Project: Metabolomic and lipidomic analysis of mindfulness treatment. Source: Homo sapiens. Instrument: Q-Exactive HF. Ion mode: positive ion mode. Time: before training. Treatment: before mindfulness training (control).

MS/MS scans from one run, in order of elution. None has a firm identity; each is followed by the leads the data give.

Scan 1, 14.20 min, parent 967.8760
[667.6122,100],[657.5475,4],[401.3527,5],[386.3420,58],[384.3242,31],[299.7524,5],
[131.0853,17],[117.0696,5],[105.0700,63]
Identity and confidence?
Low-mass fragments fit 131.0853 C10H11+, 117.0696 C9H9+, 105.0700 C8H9+. No formula scored well. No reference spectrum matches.

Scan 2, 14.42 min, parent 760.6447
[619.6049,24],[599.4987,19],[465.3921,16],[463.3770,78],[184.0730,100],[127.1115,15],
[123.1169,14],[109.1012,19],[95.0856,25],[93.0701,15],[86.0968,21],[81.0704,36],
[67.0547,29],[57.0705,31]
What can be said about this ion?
Low-mass fragments fit 123.1169 C9H15+, 109.1012 C8H13+, 95.0856 C7H11+, 93.0701 C7H9+, 86.0968 C5H12N+, 81.0704 C6H9+, 67.0547 C5H7+, 57.0705 C4H9+. No formula scored well. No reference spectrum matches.

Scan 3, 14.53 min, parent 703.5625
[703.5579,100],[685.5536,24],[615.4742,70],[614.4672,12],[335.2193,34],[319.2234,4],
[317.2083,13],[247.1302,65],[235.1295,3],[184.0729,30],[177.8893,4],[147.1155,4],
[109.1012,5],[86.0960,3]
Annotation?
Mass differences fit H2O to 685.5536. Low-mass fragments fit 109.1012 C8H13+. Tentative formulas, best first: C45H76NaO4+ (83% of fragment height). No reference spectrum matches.

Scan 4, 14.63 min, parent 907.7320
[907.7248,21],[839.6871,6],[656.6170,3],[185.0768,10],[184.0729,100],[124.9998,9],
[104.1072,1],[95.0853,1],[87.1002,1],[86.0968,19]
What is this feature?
Likely the lipid PC O-46:5 (C54H100NO7P, [M+H]+). The selected precursor is its M+1 isotope peak.

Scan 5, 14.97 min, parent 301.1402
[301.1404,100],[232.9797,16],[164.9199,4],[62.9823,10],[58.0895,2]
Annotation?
Tentative composition C16H22NaO4+.

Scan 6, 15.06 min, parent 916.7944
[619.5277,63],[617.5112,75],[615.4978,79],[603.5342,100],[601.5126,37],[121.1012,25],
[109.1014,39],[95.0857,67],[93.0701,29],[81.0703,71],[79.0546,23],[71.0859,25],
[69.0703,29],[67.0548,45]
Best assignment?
Tentative composition C57H106NO7+.
Annotated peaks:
- 67.0548 C5H7+
- 69.0703 C5H9+
- 71.0859 C5H11+
- 79.0546 C6H7+
- 81.0703 C6H9+
- 93.0701 C7H9+
- 95.0857 C7H11+
- 109.1014 C8H13+
- 121.1012 C9H13+
- 603.5342 C39H71O4+
- 615.4978 C39H67O5+
- 619.5277 C39H71O5+

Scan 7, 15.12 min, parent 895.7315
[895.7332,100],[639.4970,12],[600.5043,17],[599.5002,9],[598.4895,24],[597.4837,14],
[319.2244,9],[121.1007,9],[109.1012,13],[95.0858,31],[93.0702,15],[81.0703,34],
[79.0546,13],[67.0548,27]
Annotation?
Tentative composition C55H100NaO7+.
Annotated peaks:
- 67.0548 C5H7+
- 79.0546 C6H7+
- 81.0703 C6H9+
- 93.0702 C7H9+
- 95.0858 C7H11+
- 109.1012 C8H13+
- 121.1007 C9H13+
- 319.2244 C18H32NaO3+
- 597.4837 C37H66NaO4+
- 599.5002 C37H68NaO4+
- 639.4970 C39H68NaO5+
- 895.7332 C55H100NaO7+ precursor

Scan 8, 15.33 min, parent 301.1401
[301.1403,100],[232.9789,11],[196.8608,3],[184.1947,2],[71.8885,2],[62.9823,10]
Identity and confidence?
Tentative composition C16H22NaO4+.

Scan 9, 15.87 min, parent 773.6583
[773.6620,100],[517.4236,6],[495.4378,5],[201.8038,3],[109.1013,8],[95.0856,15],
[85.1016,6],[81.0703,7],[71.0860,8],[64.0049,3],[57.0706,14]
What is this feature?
Tentative composition C47H90NaO6+.
Annotated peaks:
- 57.0706 C4H9+
- 71.0860 C5H11+
- 81.0703 C6H9+
- 85.1016 C6H13+
- 95.0856 C7H11+
- 109.1013 C8H13+
- 495.4378 C29H60NaO4+
- 517.4236 C31H58NaO4+
- 773.6620 C47H90NaO6+ precursor

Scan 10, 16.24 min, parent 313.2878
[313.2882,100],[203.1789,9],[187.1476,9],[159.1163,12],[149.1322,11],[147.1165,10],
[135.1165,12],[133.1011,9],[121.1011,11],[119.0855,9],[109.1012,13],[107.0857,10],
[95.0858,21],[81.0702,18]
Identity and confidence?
Tentative composition C23H37+. This scan alone may not settle the call.
Annotated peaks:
- 81.0702 C6H9+
- 95.0858 C7H11+
- 107.0857 C8H11+
- 109.1012 C8H13+
- 119.0855 C9H11+ (loss of C14H26)
- 121.1011 C9H13+ (loss of C14H24)
- 133.1011 C10H13+ (loss of C13H24)
- 135.1165 C10H15+ (loss of C13H22)
- 147.1165 C11H15+ (loss of C12H22)
- 149.1322 C11H17+ (loss of C12H20)
- 159.1163 C12H15+ (loss of C11H22)
- 187.1476 C14H19+ (loss of C9H18)
- 203.1789 C15H23+ (loss of C8H14)
- 313.2882 C23H37+ precursor

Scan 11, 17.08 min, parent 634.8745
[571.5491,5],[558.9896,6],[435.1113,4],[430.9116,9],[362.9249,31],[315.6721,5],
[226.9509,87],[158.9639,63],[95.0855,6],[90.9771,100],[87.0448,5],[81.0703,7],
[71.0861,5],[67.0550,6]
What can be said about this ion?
Reads as inorganic or metal-containing ion.

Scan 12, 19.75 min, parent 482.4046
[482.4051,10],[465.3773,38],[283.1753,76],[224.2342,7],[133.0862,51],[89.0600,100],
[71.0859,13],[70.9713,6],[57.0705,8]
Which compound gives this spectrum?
C25H56NO7+; most likely C25H52O7 as [M+NH4]+. No structure assigned. Class: Organooxygen compounds.
Annotated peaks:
- 57.0705 C4H9+
- 71.0859 C5H11+
- 283.1753 C12H27O7+ (loss of C13H29N)
- 465.3773 C25H53O7+ (loss of NH3)
- 482.4051 C25H56NO7+ precursor
Ranked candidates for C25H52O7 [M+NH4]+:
- CCCCCCCCCCCCCOCCOCCOCCOCCOCCOCCO 0.28
- CCCCCCCCCCCC(C)OCCOCCOCCOCCOCCOCCO (in silico) 0.06
- something else 0.66
